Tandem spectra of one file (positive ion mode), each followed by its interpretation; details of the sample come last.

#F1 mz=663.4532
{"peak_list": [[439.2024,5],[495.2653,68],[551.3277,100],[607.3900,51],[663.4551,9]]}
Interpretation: Likely Tris(2,4-di-tert-butylphenyl)phosphate, CC(C)(C)c1ccc(OP(=O)(Oc2ccc(C(C)(C)C)cc2C(C)(C)C)Oc2ccc(C(C)(C)C)cc2C(C)(C)C)c(C(C)(C)C)c1 (C42H63O4P, [M+H]+). Likely class: Organic phosphoric acids and derivatives. (p = 0.80). Retention time: 61.2 min.
Peak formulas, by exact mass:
  439.2024 = C26H32O4P+
  495.2653 = C30H40O4P+
  551.3277 = C34H48O4P+
  607.3900 = C38H56O4P+ loss of C4H8
  663.4551 = C42H64O4P+ precursor
Possible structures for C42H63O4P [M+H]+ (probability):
  Tris(2,4-di-tert-butylphenyl)phosphate, CC(C)(C)c1ccc(OP(=O)(Oc2ccc(C(C)(C)C)cc2C(C)(C)C)Oc2ccc(C(C)(C)C)cc2C(C)(C)C)c(C(C)(C)C)c1: 80%
  tris(3,5-ditert-butylphenyl) phosphate, CC(C)(C)c1cc(OP(=O)(Oc2cc(C(C)(C)C)cc(C(C)(C)C)c2)Oc2cc(C(C)(C)C)cc(C(C)(C)C)c2)cc(C(C)(C)C)c1: 4%
  none of these: 16%

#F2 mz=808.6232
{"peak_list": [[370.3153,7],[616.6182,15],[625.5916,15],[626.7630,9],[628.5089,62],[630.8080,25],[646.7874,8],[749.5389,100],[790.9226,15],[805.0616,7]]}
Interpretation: Ion formula C47H87NO7P+; adduct and structure open. A better scan would help confirm this. Retention time: 61.3 min.

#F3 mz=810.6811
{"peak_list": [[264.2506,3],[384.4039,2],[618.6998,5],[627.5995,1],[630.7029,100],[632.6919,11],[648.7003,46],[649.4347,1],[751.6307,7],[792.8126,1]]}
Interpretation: Tentatively the lipid HexCer 42:2;O2 (C48H91NO8, [M+H]+). A better scan would help confirm this. (p = 0.67). Retention time: 61.4 min.
Peak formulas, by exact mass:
  648.7003 = C44H90NO+

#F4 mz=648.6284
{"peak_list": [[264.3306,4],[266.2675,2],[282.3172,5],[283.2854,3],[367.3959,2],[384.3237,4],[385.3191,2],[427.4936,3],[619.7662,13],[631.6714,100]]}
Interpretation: Ion formula C42H82NO3+; adduct and structure open. A better scan would help confirm this. Much of the strong signal is not assigned to this ion. Retention time: 61.5 min.

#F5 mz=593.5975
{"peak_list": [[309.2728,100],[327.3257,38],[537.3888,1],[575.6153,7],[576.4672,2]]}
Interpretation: Ion formula probably C38H77N2O2+. Much of the strong signal is not assigned to this ion. Retention time: 61.5 min.

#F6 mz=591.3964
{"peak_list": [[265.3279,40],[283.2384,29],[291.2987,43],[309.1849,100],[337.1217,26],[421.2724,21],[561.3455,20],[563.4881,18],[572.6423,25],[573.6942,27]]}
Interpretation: Ion formula C38H56O3P+; adduct and structure open. A better scan would help confirm this. Retention time: 61.7 min.

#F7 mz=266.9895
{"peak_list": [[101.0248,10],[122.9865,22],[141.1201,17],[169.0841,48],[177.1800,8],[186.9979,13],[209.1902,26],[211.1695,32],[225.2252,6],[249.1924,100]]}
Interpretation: Likely inorganic or metal-containing ion. A better scan would help confirm this. (p = 0.78). Retention time: 61.9 min.

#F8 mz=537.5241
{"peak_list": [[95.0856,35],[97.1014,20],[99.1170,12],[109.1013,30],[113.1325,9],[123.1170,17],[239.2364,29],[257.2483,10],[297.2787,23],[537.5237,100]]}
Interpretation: Candidate ion formulas, none certain: C35H69O3+ 0.82. If right, neutral C35H68O3, [M+H]+. If C35H69O3+: assigned ions: 297.2787 C19H37O2+, 257.2483 C16H33O2+, 239.2364 C16H31O+, 123.1170 C9H15+, 113.1325 C8H17+, 109.1013 C8H13+, 99.1170 C7H15+, 97.1014 C7H13+, 95.0856 C7H11+. Retention time: 62.0 min.

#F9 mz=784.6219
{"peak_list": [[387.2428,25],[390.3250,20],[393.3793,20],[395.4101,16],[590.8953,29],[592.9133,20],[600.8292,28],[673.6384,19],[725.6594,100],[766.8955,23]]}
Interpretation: Ion formula probably C45H87NO7P+. Retention time: 62.2 min.

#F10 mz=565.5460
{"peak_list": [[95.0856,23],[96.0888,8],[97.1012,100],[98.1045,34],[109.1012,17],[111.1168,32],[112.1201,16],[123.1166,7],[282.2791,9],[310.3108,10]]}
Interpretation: By mass alone: 123.1166 C9H15+, 111.1168 C8H15+, 109.1012 C8H13+, 97.1012 C7H13+, 95.0856 C7H11+. Retention time: 62.2 min.

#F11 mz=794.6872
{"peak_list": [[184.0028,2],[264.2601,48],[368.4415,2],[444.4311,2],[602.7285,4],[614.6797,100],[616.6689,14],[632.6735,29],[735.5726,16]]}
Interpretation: Ion formula C48H92NO7+; adduct and structure open. A better scan would help confirm this. Retention time: 62.4 min.

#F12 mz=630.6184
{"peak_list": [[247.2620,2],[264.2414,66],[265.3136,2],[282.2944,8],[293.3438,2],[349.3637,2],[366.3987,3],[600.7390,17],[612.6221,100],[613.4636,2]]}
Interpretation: Ion formula probably C42H80NO2+. A better scan would help confirm this. Much of the strong signal is not assigned to this ion. Retention time: 62.6 min.

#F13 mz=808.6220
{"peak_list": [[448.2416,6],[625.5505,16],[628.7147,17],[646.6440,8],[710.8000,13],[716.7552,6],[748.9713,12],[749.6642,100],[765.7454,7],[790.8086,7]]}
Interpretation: Ion formula probably C47H87NO7P+. A better scan would help confirm this. Much of the strong signal is not assigned to this ion. Retention time: 62.6 min.

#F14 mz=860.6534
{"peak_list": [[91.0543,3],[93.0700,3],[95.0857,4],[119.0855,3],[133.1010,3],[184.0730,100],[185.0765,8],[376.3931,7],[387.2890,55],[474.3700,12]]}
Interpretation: Ion formula probably C51H91NO7P+. Likely class: Glycerophospholipids. (p = 0.75). Retention time: 62.8 min.
Peak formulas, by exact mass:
  184.0730 = C5H15NO4P+
  376.3931 = C26H50N+
  387.2890 = C25H39O3+
  474.3700 = C26H53NO4P+

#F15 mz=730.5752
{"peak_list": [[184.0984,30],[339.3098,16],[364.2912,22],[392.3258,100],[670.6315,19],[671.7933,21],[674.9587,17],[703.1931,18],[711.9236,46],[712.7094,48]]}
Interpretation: Ion formula C41H81NO7P+; adduct and structure open. A better scan would help confirm this. Retention time: 62.9 min.

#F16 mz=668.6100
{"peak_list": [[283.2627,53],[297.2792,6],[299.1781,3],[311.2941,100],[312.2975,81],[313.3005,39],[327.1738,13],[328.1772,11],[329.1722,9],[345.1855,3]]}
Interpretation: Ion formula probably C41H80NO5+. Retention time: 62.9 min.

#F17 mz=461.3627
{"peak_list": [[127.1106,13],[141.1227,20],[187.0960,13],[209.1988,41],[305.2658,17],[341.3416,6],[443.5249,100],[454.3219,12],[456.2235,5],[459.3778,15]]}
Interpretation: Ion formula C29H49O4+; adduct and structure open. A better scan would help confirm this. Retention time: 63.1 min.

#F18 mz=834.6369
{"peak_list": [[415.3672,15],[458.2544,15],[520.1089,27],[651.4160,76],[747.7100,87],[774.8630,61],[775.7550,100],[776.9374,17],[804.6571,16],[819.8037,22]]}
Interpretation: Ion formula probably C49H89NO7P+. Retention time: 63.4 min.

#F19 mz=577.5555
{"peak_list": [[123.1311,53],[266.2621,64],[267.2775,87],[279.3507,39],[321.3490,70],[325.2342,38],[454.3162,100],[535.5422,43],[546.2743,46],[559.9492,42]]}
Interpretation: Ion formula probably C38H73O3+. This ion alone may not settle the call. Retention time: 63.4 min.

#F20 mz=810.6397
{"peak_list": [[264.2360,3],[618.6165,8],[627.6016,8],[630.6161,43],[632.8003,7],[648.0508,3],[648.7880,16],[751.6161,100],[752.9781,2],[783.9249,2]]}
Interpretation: Ion formula probably C47H89NO7P+. A better scan would help confirm this. Much of the strong signal is not assigned to this ion. Retention time: 63.7 min.

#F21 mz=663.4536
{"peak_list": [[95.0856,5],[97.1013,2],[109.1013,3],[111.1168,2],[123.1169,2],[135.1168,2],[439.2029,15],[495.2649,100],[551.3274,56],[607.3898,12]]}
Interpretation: Likely Tris(2,4-di-tert-butylphenyl)phosphate, CC(C)(C)c1ccc(OP(=O)(Oc2ccc(C(C)(C)C)cc2C(C)(C)C)Oc2ccc(C(C)(C)C)cc2C(C)(C)C)c(C(C)(C)C)c1 (C42H63O4P, [M+H]+). Likely class: Organic phosphoric acids and derivatives. (p = 0.80). Retention time: 63.8 min.
Peak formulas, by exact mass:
  95.0856 = C7H11+
  439.2029 = C26H32O4P+
  495.2649 = C30H40O4P+
  551.3274 = C34H48O4P+
  607.3898 = C38H56O4P+ loss of C4H8
Possible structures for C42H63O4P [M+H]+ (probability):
  Tris(2,4-di-tert-butylphenyl)phosphate, CC(C)(C)c1ccc(OP(=O)(Oc2ccc(C(C)(C)C)cc2C(C)(C)C)Oc2ccc(C(C)(C)C)cc2C(C)(C)C)c(C(C)(C)C)c1: 80%
  tris(3,5-ditert-butylphenyl) phosphate, CC(C)(C)c1cc(OP(=O)(Oc2cc(C(C)(C)C)cc(C(C)(C)C)c2)Oc2cc(C(C)(C)C)cc(C(C)(C)C)c2)cc(C(C)(C)C)c1: 4%
  none of these: 16%

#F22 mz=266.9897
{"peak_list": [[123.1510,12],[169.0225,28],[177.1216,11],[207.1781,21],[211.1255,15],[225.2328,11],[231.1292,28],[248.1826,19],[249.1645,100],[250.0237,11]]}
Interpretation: Likely inorganic or metal-containing ion. A better scan would help confirm this. (p = 0.78). Retention time: 64.0 min.

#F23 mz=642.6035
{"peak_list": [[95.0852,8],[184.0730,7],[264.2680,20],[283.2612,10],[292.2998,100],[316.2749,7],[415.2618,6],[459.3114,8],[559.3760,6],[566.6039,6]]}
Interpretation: Ion formula probably C39H80NO5+. (p = 0.74). Retention time: 64.1 min.
Peak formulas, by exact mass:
  95.0852 = C7H11+
  264.2680 = C18H34N+
  292.2998 = C20H38N+

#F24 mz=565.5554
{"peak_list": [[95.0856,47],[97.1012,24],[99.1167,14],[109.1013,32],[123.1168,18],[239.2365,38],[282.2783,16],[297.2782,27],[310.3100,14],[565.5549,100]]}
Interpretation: Candidate ion formulas, none certain: C37H73O3+ 0.78. If right, neutral C37H72O3, [M+H]+. If C37H73O3+: fragments: 297.2782 C19H37O2+, 239.2365 C16H31O+, 123.1168 C9H15+, 109.1013 C8H13+, 99.1167 C7H15+, 97.1012 C7H13+, 95.0856 C7H11+. Retention time: 64.1 min.

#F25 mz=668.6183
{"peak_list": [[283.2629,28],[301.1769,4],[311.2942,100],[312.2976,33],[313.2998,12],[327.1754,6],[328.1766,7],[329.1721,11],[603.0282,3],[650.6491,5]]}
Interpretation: Ion formula probably C41H82NO5+. Retention time: 64.2 min.
Peak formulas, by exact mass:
  283.2629 = C18H35O2+
  311.2942 = C20H39O2+

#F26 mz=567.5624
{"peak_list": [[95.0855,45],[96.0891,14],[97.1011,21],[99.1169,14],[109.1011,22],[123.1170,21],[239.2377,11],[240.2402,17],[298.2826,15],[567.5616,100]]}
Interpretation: By mass alone: 123.1170 C9H15+, 109.1011 C8H13+, 99.1169 C7H15+, 97.1011 C7H13+, 95.0855 C7H11+. Candidate ion formulas, none certain: C39H71N2+ 0.09. Retention time: 64.3 min.

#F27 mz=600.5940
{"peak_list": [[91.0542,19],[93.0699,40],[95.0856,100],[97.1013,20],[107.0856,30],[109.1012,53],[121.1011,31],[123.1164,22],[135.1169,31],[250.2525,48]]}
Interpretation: Candidate ion formulas, none certain: C37H78NO4+ 0.62. If right, neutral C37H74O4, [M+NH4]+. If C37H78NO4+: fragments: 250.2525 C17H32N+, 135.1169 C10H15+, 123.1164 C9H15+, 121.1011 C9H13+, 109.1012 C8H13+, 107.0856 C8H11+, 97.1013 C7H13+, 95.0856 C7H11+, 93.0699 C7H9+, 91.0542 C7H7+. Retention time: 64.3 min.

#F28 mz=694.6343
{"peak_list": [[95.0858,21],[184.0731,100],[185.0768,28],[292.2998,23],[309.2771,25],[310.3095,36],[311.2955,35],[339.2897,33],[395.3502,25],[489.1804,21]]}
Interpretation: By mass alone: 95.0858 C7H11+. Retention time: 64.4 min.

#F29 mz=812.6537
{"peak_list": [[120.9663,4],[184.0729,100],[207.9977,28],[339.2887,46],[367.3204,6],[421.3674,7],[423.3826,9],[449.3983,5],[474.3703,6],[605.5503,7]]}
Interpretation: Ion C47H91NO7P+, likely [M+H]+ of C47H90NO7P; structure open. Likely class: Glycerophospholipids. (p = 0.79). Retention time: 64.4 min.
Peak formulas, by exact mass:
  184.0729 = C5H15NO4P+
  339.2887 = C21H39O3+
  367.3204 = C23H43O3+
  421.3674 = C27H49O3+
  423.3826 = C27H51O3+
  449.3983 = C29H53O3+
  474.3703 = C26H53NO4P+
  605.5503 = C39H73O4+

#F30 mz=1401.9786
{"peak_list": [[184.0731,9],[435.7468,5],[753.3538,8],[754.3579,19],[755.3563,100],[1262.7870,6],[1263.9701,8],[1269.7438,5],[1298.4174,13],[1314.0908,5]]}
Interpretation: Ion formula probably C77H143O17P2+. This ion alone may not settle the call. Much of the strong signal is not assigned to this ion. Retention time: 64.5 min.

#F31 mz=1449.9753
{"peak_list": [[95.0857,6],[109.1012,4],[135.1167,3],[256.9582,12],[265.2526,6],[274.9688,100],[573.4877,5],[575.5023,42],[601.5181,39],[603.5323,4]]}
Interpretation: Ion formula probably C79H144NaO17P2+. (p = 0.64). Retention time: 64.7 min.
Peak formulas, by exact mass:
  95.0857 = C7H11+
  256.9582 = C3H8NaO8P2+
  265.2526 = C18H33O+
  274.9688 = C3H10NaO9P2+

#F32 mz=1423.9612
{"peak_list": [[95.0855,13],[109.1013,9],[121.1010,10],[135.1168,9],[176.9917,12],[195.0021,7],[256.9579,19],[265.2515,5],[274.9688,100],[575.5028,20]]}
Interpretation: Tentatively the lipid CL 68:4 (C77H142O17P2, [M+Na]+). (p = 0.51). Retention time: 64.8 min.
Peak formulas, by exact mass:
  95.0855 = C7H11+
  109.1013 = C8H13+
  121.1010 = C9H13+
  135.1168 = C10H15+
  176.9917 = C3H7NaO5P+
  195.0021 = C3H9NaO6P+
  256.9579 = C3H8NaO8P2+
  265.2515 = C18H33O+
  274.9688 = C3H10NaO9P2+

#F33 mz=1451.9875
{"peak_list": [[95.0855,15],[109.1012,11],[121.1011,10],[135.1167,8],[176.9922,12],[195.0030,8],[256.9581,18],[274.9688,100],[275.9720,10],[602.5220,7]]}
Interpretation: By mass alone: 135.1167 C10H15+, 121.1011 C9H13+, 109.1012 C8H13+, 95.0855 C7H11+. Retention time: 64.9 min.

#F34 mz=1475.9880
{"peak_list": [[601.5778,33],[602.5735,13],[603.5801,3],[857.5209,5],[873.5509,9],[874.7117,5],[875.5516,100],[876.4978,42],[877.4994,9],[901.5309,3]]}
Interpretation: Ion formula probably C81H146NaO17P2+. A better scan would help confirm this. Much of the strong signal is not assigned to this ion. Retention time: 65.1 min.

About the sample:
Source: Homo sapiens
Mass spectrometer: LTQ Orbitrap Velos
Method: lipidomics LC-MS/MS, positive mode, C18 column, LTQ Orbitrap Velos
Strain: Calu-3
Treatment: pandemic H1N1 influenza virus (Cal04)
Material: cultured lung cells, lipid extract
Time: 0 h
Extract: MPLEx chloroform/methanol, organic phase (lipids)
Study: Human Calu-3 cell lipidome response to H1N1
